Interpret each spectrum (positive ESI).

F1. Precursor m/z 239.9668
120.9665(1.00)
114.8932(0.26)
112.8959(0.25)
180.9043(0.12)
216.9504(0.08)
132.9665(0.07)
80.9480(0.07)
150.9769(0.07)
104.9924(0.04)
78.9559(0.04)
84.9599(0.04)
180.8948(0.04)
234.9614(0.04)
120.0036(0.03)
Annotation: Reads as inorganic or metal-containing ion. tR 0.2 min.

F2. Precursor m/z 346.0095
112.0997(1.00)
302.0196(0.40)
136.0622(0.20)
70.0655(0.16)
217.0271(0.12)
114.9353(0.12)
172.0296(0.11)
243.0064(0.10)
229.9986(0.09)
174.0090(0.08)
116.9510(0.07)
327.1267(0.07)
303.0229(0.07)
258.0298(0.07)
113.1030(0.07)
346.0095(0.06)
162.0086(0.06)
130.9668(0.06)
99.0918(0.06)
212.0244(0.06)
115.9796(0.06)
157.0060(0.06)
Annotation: Likely iron adduct ion: FeC10H14N2O8+. tR 0.3 min.

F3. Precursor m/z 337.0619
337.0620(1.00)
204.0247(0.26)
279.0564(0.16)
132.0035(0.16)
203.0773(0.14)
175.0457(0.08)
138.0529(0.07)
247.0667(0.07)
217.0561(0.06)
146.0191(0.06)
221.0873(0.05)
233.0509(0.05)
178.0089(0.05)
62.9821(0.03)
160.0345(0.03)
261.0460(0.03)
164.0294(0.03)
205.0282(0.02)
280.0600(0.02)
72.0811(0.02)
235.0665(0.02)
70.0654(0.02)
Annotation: Fragments with one fitting formula: 72.0811 C4H10N+, 70.0654 C4H8N+. tR 0.3 min.

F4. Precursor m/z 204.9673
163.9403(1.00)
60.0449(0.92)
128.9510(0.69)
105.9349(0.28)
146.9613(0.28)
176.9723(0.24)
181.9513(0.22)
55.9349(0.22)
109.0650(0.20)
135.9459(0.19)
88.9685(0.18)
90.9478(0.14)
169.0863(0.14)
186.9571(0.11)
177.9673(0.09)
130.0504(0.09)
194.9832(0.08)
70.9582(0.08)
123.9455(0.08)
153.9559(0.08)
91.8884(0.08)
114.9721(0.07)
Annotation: Reads as inorganic or metal-containing ion. tR 0.2 min.

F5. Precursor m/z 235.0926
102.0550(1.00) "C4H8NO2+"
160.0605(0.36) "C6H10NO4+ loss of C2H5NO2"
132.0659(0.31) "C5H10NO3+"
235.0925(0.25) "precursor"
56.0500(0.25) "C3H6N+"
189.0874(0.20) "C7H13N2O4+ loss of CH2O2"
132.9875(0.15) "C2HN2O5+"
217.0819(0.14) "C8H13N2O5+ loss of H2O"
103.0584(0.04)
176.0660(0.03)
88.0394(0.03)
114.0552(0.03)
103.0131(0.03)
143.0818(0.03)
Annotation: Likely Ethylenediaminetriacetic acid, O=C(O)CNCCN(CC(=O)O)CC(=O)O (C8H14N2O6, [M+H]+). Class: Carboxylic acids and derivatives. tR 0.4 min.
Chance of each structure for C8H14N2O6 [M+H]+: 71% Ethylenediaminetriacetic acid, O=C(O)CNCCN(CC(=O)O)CC(=O)O | 29% none of these

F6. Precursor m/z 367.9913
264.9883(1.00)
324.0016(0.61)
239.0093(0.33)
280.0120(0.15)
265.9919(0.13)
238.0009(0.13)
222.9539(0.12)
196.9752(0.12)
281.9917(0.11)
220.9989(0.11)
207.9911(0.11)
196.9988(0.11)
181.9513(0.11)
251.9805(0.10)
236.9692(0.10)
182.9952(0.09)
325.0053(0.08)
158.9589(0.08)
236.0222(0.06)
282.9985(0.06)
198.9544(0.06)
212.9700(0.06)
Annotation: Reads as metal adduct ion. tR 0.4 min.

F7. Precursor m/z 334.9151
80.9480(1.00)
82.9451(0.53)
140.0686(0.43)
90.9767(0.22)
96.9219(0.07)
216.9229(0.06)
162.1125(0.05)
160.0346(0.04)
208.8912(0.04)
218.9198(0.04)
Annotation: Reads as inorganic or metal-containing ion. tR 0.2 min.

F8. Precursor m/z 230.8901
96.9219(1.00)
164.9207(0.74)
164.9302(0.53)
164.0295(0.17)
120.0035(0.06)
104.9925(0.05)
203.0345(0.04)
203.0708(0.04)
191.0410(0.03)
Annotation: Reads as inorganic or metal-containing ion. This scan alone may not settle the call. tR 0.2 min.

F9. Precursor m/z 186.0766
102.0550(1.00) "C4H8NO2+ loss of C4H4O2"
56.0500(0.18) "C3H6N+"
58.0656(0.12) "C3H8N+"
143.0818(0.12)
142.1230(0.07)
175.0316(0.06)
132.0658(0.05) "C5H10NO3+ loss of C3H2O"
70.0655(0.05) "C4H8N+"
160.0605(0.05) "C6H10NO4+ loss of C2H2"
114.0551(0.04) "C5H8NO2+ loss of C3H4O2"
130.0740(0.04)
166.0262(0.04)
Annotation: Tentative composition C8H12NO4+. tR 0.4 min.

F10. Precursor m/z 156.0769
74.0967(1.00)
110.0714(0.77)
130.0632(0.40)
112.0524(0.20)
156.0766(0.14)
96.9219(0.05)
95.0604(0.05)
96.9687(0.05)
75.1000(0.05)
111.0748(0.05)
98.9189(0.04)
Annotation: Composition C6H10N3O2+; not identified further. tR 0.2 min.

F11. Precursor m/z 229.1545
229.1547(1.00) "precursor"
142.0865(0.14) "C7H12NO2+ loss of C4H9NO"
70.0654(0.11) "C4H8N+ pyrrolinium (proline/pyrrolidine immonium)"
60.0812(0.03) "C3H10N+ protonated trimethylamine"
124.0760(0.02) "C7H10NO+"
58.0656(0.02) "C3H8N+"
100.0757(0.01) "C5H10NO+"
170.0813(0.01) "C8H12NO3+ loss of C3H9N"
143.0898(0.01)
114.0552(0.01) "C5H8NO2+"
132.0659(0.01) "C5H10NO3+ loss of C6H11N"
116.0708(0.01) "C5H10NO2+"
Annotation: Likely Tmap, CC(C(=O)N1CCCC1C(=O)[O-])[N+](C)(C)C (C11H21N2O3, [M]+). Class: Carboxylic acids and derivatives. tR 0.3 min.
Chance of each structure for C11H20N2O3 [M]+: 71% Tmap, CC(C(=O)N1CCCC1C(=O)[O-])[N+](C)(C)C | 29% none of these

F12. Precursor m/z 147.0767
84.0445(1.00) "C4H6NO+ loss of CH5NO2"
130.0502(0.84) "C5H8NO3+ loss of NH3"
84.0809(0.30)
74.0239(0.26) "C2H4NO2+ loss of C3H7NO"
102.0550(0.19) "C4H8NO2+ loss of CH3NO"
102.0914(0.15)
58.0656(0.15) "C3H8N+ loss of C2H3NO3"
130.0866(0.13)
129.0185(0.11)
56.0500(0.08) "C3H6N+ loss of C2H5NO3"
119.0494(0.07)
74.0603(0.07) "C3H8NO+ loss of C2H3NO2"
86.0601(0.06) "C4H8NO+ loss of CH3NO2"
101.0710(0.06) "C4H9N2O+ loss of CH2O2"
68.9974(0.05) "C3HO2+ loss of C2H10N2O"
147.0767(0.05) "precursor"
131.0535(0.05)
85.0478(0.04)
72.0811(0.04)
87.0077(0.03)
Annotation: Likely Glutamine, NC(=O)CCC(N)C(=O)O (C5H10N2O3, [M+H]+). Class: Carboxylic acids and derivatives. tR 0.3 min.
Chance of each structure for C5H10N2O3 [M+H]+: 87% Glutamine, NC(=O)CCC(N)C(=O)O | 13% none of these

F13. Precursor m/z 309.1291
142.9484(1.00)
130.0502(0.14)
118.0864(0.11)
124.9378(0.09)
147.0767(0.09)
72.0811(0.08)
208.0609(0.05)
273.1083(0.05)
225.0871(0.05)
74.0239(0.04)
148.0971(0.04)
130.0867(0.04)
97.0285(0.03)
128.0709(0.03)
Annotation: Composition C11H21N2O8+; not identified further. This scan alone may not settle the call. Much of the strong signal is not assigned to this ion. tR 0.3 min.

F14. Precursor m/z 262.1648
130.0502(1.00) "C5H8NO3+"
85.0285(0.28) "C4H5O2+"
262.1649(0.21) "precursor"
136.0761(0.14) "C8H10NO+"
216.0326(0.12)
102.0550(0.07) "C4H8NO2+"
145.0498(0.05) "C6H9O4+"
56.0500(0.05) "C3H6N+"
164.9300(0.04)
131.0535(0.04)
Annotation: C12H24NO5+; most likely C12H23NO5 as [M+H]+. No structure assigned. This scan alone may not settle the call. tR 0.4 min.

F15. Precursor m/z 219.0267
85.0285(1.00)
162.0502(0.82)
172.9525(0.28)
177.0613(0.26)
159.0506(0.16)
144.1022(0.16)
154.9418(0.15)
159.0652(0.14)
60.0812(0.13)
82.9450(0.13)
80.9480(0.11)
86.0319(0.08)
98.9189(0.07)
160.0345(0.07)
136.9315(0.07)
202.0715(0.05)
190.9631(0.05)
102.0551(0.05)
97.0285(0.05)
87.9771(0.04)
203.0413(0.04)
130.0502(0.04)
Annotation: Tentative composition C6H12KO6+. This scan alone may not settle the call. Much of the strong signal is not assigned to this ion. tR 0.3 min.

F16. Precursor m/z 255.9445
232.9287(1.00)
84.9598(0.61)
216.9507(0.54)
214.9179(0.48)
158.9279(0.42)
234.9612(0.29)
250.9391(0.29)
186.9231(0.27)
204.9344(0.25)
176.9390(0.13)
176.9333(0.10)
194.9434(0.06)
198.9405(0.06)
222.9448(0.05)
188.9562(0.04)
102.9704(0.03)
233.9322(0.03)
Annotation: Reads as inorganic or metal-containing ion. tR 0.2 min.

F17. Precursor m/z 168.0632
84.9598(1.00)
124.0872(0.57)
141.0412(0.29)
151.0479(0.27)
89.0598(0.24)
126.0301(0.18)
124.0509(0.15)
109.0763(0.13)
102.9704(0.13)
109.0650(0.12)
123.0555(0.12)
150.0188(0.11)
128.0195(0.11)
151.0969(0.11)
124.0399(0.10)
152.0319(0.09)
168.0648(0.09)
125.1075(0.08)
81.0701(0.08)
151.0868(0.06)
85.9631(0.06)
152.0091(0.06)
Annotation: Composition C6H11NNaO3+; not identified further. Another ion of the same compound would help confirm this. Much of the strong signal is not assigned to this ion. tR 0.4 min.

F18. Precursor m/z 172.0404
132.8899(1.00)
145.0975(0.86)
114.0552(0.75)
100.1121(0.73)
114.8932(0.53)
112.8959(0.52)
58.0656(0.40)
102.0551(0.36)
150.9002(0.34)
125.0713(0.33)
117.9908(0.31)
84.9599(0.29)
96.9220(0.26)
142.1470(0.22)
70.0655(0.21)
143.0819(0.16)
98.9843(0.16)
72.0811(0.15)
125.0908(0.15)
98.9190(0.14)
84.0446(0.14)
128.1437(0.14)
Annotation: Composition C5H11NNaO2S+; not identified further. Another ion of the same compound would help confirm this. Much of the strong signal is not assigned to this ion. tR 0.3 min.

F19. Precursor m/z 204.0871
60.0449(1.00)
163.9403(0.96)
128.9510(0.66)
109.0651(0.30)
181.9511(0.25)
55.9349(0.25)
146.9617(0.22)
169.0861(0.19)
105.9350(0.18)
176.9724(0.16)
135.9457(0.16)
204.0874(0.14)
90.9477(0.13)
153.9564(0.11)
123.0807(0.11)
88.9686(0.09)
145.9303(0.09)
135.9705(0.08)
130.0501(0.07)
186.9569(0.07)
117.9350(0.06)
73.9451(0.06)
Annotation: Composition C8H14NO5+; not identified further. This scan alone may not settle the call. Much of the strong signal is not assigned to this ion. tR 0.1 min.

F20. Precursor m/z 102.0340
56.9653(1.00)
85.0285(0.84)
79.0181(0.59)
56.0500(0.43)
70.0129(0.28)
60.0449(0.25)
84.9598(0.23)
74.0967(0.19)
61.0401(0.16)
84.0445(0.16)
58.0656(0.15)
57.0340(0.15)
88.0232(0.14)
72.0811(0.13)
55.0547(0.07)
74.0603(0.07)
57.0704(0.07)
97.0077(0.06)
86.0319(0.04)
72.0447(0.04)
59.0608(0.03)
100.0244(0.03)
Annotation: Unassigned. tR 0.4 min.

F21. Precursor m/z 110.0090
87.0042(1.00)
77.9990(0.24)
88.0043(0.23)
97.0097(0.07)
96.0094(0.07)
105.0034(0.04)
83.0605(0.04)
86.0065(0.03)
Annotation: Likely magnesium adduct ion: MgC3H4NO2+. tR 0.1 min.

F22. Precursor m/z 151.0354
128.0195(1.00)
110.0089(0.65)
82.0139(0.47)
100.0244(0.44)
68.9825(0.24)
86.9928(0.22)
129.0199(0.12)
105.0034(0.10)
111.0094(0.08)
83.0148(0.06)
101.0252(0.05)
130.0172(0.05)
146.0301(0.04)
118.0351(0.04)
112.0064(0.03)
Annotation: Likely magnesium adduct ion: MgC5H7N2O2+. tR 0.2 min.

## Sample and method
Species: Homo sapiens
Acquired on: Q Exactive
Study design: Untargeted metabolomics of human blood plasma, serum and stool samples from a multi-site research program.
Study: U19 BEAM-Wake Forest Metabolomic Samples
